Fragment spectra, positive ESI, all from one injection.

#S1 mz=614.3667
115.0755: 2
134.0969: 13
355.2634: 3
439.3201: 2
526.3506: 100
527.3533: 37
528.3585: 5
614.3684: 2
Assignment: Likely formula C33H53NO8 ([M+Na]+, ion C33H53NNaO8+). This ion alone may not settle the call. Observed at 13.1 min.
Assigned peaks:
- 614.3684 C33H53NNaO8+ precursor
- 526.3506 C30H49NNaO5+
- 134.0969 C9H12N+

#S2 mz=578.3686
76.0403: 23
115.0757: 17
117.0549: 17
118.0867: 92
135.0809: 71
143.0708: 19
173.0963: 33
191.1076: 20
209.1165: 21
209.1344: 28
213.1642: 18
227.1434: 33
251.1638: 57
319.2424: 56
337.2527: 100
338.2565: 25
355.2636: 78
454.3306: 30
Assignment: Likely formula C32H51NO8 ([M+H]+, ion C32H52NO8+). Observed at 13.1 min.
Assigned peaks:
- 454.3306 C26H46O6+•
- 355.2636 C24H35O2+
- 337.2527 C24H33O+
- 227.1434 C16H19O+
- 213.1642 C16H21+
- 191.1076 C12H15O2+
- 173.0963 C12H13O+
- 135.0809 C9H11O+
- 118.0867 C5H12NO2+
- 117.0549 C5H9O3+
- 115.0757 C6H11O2+
- 76.0403 C2H6NO2+

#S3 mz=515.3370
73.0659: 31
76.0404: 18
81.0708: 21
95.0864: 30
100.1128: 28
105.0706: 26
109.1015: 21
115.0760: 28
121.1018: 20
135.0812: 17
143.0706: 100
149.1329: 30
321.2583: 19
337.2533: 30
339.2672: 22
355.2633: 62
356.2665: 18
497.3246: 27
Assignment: Likely formula C31H50O8 ([M+H-2H2O]+, ion C31H47O6+). A better scan would help confirm this. Observed at 13.2 min.
Assigned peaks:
- 355.2633 C24H35O2+
- 337.2533 C24H33O+
- 321.2583 C24H33+
- 149.1329 C11H17+
- 135.0812 C9H11O+
- 121.1018 C9H13+
- 115.0760 C6H11O2+
- 109.1015 C8H13+
- 105.0706 C8H9+
- 95.0864 C7H11+
- 81.0708 C6H9+
- 73.0659 C4H9O+

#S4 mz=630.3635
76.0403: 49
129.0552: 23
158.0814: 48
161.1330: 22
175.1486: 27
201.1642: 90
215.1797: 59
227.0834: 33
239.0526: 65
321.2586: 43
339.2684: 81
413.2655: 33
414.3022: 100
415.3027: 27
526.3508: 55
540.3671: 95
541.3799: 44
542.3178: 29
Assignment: Low-mass fragments fit 161.1330 C12H17+, 129.0552 C6H9O3+. Observed at 13.1 min.

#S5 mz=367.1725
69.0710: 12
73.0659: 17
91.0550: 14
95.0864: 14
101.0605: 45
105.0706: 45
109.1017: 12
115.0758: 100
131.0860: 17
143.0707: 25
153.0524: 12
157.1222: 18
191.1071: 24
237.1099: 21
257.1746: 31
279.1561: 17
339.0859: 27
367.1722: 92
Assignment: Likely formula C17H28O7 ([M+Na]+, ion C17H28NaO7+). This ion alone may not settle the call. Observed at 13.0 min.
Assigned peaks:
- 367.1722 C17H28NaO7+ precursor
- 257.1746 C14H25O4+
- 237.1099 C11H18NaO4+
- 191.1071 C12H15O2+
- 157.1222 C9H17O2+
- 153.0524 C6H10NaO3+
- 131.0860 C10H11+
- 115.0758 C6H11O2+
- 109.1017 C8H13+
- 105.0706 C8H9+
- 101.0605 C5H9O2+
- 95.0864 C7H11+
- 91.0550 C7H7+
- 73.0659 C4H9O+
- 69.0710 C5H9+

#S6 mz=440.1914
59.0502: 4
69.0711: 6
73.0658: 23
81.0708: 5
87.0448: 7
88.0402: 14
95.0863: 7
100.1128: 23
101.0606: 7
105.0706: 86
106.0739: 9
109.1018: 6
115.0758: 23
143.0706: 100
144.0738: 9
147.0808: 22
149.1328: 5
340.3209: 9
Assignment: Ranked ion formulas (unconfirmed): C21H30NO9+ 0.61. Under C21H30NO9+: assigned ions: 149.1328 C11H17+, 147.0808 C10H11O+, 115.0758 C6H11O2+, 109.1018 C8H13+, 105.0706 C8H9+, 101.0606 C5H9O2+, 95.0863 C7H11+, 87.0448 C4H7O2+, 81.0708 C6H9+, 73.0658 C4H9O+, 69.0711 C5H9+, 59.0502 C3H7O+. Observed at 13.1 min.

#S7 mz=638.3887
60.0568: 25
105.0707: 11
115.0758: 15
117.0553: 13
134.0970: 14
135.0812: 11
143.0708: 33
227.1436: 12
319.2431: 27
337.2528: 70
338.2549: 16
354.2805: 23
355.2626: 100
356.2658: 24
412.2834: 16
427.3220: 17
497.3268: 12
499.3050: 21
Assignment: Low-mass fragments fit 135.0812 C9H11O+, 134.0970 C9H12N+, 117.0553 C5H9O3+, 115.0758 C6H11O2+, 105.0707 C8H9+. Observed at 13.0 min.

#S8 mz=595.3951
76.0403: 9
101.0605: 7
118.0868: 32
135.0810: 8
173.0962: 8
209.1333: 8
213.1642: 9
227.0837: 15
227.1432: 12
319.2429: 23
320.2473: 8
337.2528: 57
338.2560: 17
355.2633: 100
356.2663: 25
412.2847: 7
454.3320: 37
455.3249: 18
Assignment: Likely formula C32H51NO8 ([M+NH4]+, ion C32H55N2O8+). Observed at 13.1 min.
Assigned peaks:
- 455.3249 C25H45NO6+•
- 454.3320 C29H44NO3+
- 355.2633 C24H35O2+
- 319.2429 C24H31+
- 227.1432 C16H19O+
- 213.1642 C16H21+
- 209.1333 C16H17+
- 173.0962 C12H13O+
- 135.0810 C9H11O+
- 118.0868 C5H12NO2+
- 101.0605 C5H9O2+
- 76.0403 C2H6NO2+

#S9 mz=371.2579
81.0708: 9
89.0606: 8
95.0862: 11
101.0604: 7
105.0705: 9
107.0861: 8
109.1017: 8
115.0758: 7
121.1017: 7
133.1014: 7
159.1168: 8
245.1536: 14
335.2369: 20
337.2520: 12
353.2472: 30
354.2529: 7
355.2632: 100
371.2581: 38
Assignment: Composition C24H35O3+; not identified further. Observed at 13.0 min.

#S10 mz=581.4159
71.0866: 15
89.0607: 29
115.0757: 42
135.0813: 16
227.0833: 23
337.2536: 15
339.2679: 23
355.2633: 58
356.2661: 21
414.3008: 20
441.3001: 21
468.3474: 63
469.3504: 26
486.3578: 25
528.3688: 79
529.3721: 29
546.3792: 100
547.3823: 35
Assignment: Likely formula C32H53NO7 ([M+NH4]+, ion C32H57N2O7+). Observed at 13.1 min.
Assigned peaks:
- 546.3792 C32H52NO6+
- 528.3688 C32H50NO5+
- 486.3578 C30H48NO4+
- 468.3474 C30H46NO3+
- 135.0813 C9H11O+
- 115.0757 C6H11O2+
- 71.0866 C5H11+

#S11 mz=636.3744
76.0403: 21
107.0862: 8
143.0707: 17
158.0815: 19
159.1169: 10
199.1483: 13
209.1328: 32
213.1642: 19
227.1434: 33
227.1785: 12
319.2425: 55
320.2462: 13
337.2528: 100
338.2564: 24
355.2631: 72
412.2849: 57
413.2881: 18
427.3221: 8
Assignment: Best ion formula, uncertain: C34H54NO10+. Observed at 13.1 min.
Assigned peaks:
- 427.3221 C28H43O3+
- 412.2849 C26H38NO3+
- 355.2631 C24H35O2+
- 337.2528 C24H33O+
- 319.2425 C24H31+
- 227.1434 C16H19O+
- 213.1642 C16H21+
- 209.1328 C16H17+
- 199.1483 C15H19+
- 159.1169 C12H15+
- 158.0815 C7H12NO3+
- 107.0862 C8H11+
- 76.0403 C2H6NO2+

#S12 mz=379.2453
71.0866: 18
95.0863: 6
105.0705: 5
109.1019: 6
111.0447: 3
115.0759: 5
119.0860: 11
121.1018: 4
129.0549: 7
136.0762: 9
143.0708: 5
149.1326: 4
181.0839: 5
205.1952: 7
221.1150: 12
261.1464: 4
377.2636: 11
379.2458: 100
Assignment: Low-mass fragments fit 149.1326 C11H17+, 136.0762 C8H10NO+, 129.0549 C6H9O3+, 121.1018 C9H13+, 119.0860 C9H11+, 115.0759 C6H11O2+, 111.0447 C6H7O2+, 109.1019 C8H13+, 105.0705 C8H9+, 95.0863 C7H11+. Commonly read as 136.0762 (tyrosine immonium), though other structures fit. Observed at 13.1 min.

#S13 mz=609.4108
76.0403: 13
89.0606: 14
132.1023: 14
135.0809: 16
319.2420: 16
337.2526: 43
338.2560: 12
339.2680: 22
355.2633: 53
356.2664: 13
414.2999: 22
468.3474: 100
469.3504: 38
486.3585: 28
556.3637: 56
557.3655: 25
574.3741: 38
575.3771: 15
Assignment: Likely formula C33H53NO8 ([M+NH4]+, ion C33H57N2O8+). Observed at 13.1 min.
Assigned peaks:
- 574.3741 C33H52NO7+
- 556.3637 C33H50NO6+
- 486.3585 C30H48NO4+
- 468.3474 C30H46NO3+
- 355.2633 C24H35O2+
- 339.2680 C24H35O+
- 319.2420 C24H31+
- 135.0809 C9H11O+
- 132.1023 C6H14NO2+
- 76.0403 C2H6NO2+
Chance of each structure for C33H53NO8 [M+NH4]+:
- CC(CCC(=O)NCC(=O)O)C1CCC2C3CCC4CC(OC(=O)CCCCCC(=O)O)CCC4(C)C3CC(O)C12C (in silico): 0.05
- CC(CCC(=O)NCC(=O)O)C1CCC2C3C(O)CC4CC(OC(=O)CCCCCC(=O)O)CCC4(C)C3CCC12C (in silico): 0.05
- something else: 0.90

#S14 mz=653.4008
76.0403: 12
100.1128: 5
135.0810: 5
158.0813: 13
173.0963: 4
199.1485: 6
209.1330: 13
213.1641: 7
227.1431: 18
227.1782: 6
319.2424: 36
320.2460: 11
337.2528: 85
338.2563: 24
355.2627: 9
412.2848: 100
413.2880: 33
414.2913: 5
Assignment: Ranked ion formulas (unconfirmed): C34H57N2O10+ 0.22. Low-mass fragments fit 135.0810 C9H11O+. Observed at 13.1 min.

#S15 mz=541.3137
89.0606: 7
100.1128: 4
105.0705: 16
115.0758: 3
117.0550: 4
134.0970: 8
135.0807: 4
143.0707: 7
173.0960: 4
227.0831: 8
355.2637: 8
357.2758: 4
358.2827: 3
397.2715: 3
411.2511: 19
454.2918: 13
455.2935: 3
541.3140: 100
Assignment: Likely formula C30H46O7 ([M+Na]+, ion C30H46NaO7+). A better scan would help confirm this. Observed at 13.1 min.
Assigned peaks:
- 541.3140 C30H46NaO7+ precursor
- 411.2511 C24H36NaO4+
- 397.2715 C24H38NaO3+
- 355.2637 C24H35O2+
- 173.0960 C12H13O+
- 135.0807 C9H11O+
- 117.0550 C5H9O3+
- 115.0758 C6H11O2+
- 105.0705 C8H9+
Chance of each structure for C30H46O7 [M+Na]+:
- Cucurbitacin F, CC(C)(O)C=CC(=O)C(C)(O)C1C(O)CC2(C)C3CC=C4C(CC(O)C(O)C4(C)C)C3(C)C(=O)CC12C: 0.11
- something else: 0.89

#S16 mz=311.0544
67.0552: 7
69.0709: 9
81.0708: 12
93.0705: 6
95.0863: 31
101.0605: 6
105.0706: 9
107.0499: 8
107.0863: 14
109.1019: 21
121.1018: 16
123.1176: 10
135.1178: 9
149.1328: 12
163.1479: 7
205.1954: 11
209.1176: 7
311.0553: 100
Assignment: Best ion formula, uncertain: C17H11O6+. This ion alone may not settle the call. Observed at 13.1 min.

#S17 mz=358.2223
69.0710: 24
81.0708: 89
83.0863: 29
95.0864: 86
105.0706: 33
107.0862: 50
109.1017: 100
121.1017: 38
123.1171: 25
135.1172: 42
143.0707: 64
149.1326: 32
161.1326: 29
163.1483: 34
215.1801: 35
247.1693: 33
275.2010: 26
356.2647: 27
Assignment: Likely formula C18H28O6 ([M+NH4]+, ion C18H32NO6+). Observed at 13.0 min.
Assigned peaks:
- 247.1693 C16H23O2+
- 215.1801 C16H23+
- 163.1483 C12H19+
- 161.1326 C12H17+
- 149.1326 C11H17+
- 135.1172 C10H15+
- 123.1171 C9H15+
- 121.1017 C9H13+
- 109.1017 C8H13+
- 107.0862 C8H11+
- 105.0706 C8H9+
- 95.0864 C7H11+
- 83.0863 C6H11+
- 81.0708 C6H9+
- 69.0710 C5H9+

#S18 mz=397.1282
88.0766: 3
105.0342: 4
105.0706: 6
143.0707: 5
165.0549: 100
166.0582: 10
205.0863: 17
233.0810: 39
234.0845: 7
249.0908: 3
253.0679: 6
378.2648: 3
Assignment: Likely formula C22H20O7 ([M+H]+, ion C22H21O7+). Observed at 13.2 min.
Assigned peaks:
- 233.0810 C13H13O4+
- 205.0863 C12H13O3+
- 165.0549 C9H9O3+
- 105.0706 C8H9+
Chance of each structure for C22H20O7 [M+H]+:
- CC=CC1=CC2=CC(=O)C(C)(OC(=O)c3c(C)cc(O)cc3OC)C(=O)C2=CO1: 0.10
- something else: 0.90

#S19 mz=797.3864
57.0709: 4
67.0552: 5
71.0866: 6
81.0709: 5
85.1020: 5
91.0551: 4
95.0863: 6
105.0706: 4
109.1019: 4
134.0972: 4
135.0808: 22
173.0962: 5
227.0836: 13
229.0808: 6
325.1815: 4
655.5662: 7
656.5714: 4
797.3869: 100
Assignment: Low-mass fragments fit 135.0808 C9H11O+, 134.0972 C9H12N+, 109.1019 C8H13+, 105.0706 C8H9+, 95.0863 C7H11+, 91.0551 C7H7+, 85.1020 C6H13+, 81.0709 C6H9+. Commonly read as 91.0551 (benzyl or tropylium), though other structures fit. Observed at 13.0 min.

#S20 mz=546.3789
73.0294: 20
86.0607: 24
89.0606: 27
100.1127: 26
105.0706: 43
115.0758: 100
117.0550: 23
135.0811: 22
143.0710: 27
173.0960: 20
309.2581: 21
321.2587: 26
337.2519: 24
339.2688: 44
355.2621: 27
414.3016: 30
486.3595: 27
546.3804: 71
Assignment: Best ion formula, uncertain: C32H52NO6+. Observed at 13.1 min.
Assigned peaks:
- 546.3804 C32H52NO6+ precursor
- 486.3595 C30H48NO4+
- 414.3016 C26H40NO3+
- 339.2688 C24H35O+
- 321.2587 C24H33+
- 309.2581 C23H33+
- 173.0960 C12H13O+
- 135.0811 C9H11O+
- 117.0550 C5H9O3+
- 115.0758 C6H11O2+
- 105.0706 C8H9+
- 100.1127 C6H14N+
- 86.0607 C4H8NO+
- 73.0294 C3H5O2+

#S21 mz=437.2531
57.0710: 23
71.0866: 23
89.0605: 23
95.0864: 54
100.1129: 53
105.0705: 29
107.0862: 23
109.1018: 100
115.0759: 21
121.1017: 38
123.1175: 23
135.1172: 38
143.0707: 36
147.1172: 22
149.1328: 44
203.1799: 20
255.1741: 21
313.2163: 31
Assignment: Best ion formula, uncertain: C24H37O7+. Observed at 13.1 min.
Assigned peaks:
- 313.2163 C21H29O2+
- 203.1799 C15H23+
- 149.1328 C11H17+
- 147.1172 C11H15+
- 135.1172 C10H15+
- 123.1175 C9H15+
- 121.1017 C9H13+
- 115.0759 C6H11O2+
- 109.1018 C8H13+
- 107.0862 C8H11+
- 105.0705 C8H9+
- 95.0864 C7H11+
- 71.0866 C5H11+
- 57.0710 C4H9+

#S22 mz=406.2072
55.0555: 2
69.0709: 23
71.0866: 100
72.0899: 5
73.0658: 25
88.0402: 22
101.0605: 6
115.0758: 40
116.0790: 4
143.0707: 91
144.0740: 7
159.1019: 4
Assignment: Low-mass fragments fit 115.0758 C6H11O2+, 101.0605 C5H9O2+, 88.0402 C3H6NO2+. Observed at 13.2 min.

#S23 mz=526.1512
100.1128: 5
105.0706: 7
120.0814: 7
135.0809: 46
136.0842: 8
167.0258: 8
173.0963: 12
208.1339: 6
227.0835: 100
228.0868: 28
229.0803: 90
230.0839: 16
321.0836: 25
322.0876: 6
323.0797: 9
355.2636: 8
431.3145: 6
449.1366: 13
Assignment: Low-mass fragments fit 135.0809 C9H11O+, 120.0814 C8H10N+, 105.0706 C8H9+, 100.1128 C6H14N+. Observed at 13.2 min.

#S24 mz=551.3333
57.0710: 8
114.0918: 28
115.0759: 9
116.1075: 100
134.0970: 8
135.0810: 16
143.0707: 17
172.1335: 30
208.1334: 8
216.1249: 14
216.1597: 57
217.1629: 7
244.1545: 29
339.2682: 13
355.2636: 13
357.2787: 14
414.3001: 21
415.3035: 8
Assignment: Best ion formula, uncertain: C32H48NaO6+. This ion alone may not settle the call. Much of the strong signal is not assigned to this ion. Observed at 13.1 min.

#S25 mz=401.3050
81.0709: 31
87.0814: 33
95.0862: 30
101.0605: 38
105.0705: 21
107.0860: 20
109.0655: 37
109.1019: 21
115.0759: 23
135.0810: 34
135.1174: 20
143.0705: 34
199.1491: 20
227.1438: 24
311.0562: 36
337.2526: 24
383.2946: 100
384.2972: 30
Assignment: [M+H-2H2O]+ of C26H44O5; probably CCOC(=O)CCC(C)C1CCC2C3C(O)CC4CC(O)CCC4(C)C3CC(O)C12C or a near isomer. Observed at 13.2 min.
Assigned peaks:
- 383.2946 C26H39O2+
- 337.2526 C24H33O+
- 227.1438 C16H19O+
- 199.1491 C15H19+
- 135.1174 C10H15+
- 135.0810 C9H11O+
- 115.0759 C6H11O2+
- 109.1019 C8H13+
- 109.0655 C7H9O+
- 107.0860 C8H11+
- 105.0705 C8H9+
- 101.0605 C5H9O2+
- 95.0862 C7H11+
- 87.0814 C5H11O+
- 81.0709 C6H9+
Chance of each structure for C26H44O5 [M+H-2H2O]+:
- CCOC(=O)CCC(C)C1CCC2C3C(O)CC4CC(O)CCC4(C)C3CC(O)C12C: 0.17
- something else: 0.83

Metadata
Organism: Fusarium fujikuroi
MS platform: Q Exactive
Study design: Fusarium fujikuroi was grown in high- or low-nitrogen ICI medium, with or without conditioned medium from Ralstonia solanacearum GMI1000 or its ralsolamycin-deficient ΔrmyA mutant. The study asks how the bacterial lipopeptide ralsolamycin changes fungal secondary metabolite production.
Treatment: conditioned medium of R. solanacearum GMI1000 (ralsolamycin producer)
Medium: high-nitrogen ICI medium (60 mM NH4NO3)
Material: culture extract
Study: Fusarium
Keywords: Co-Culture 10% ICI 100% ICI
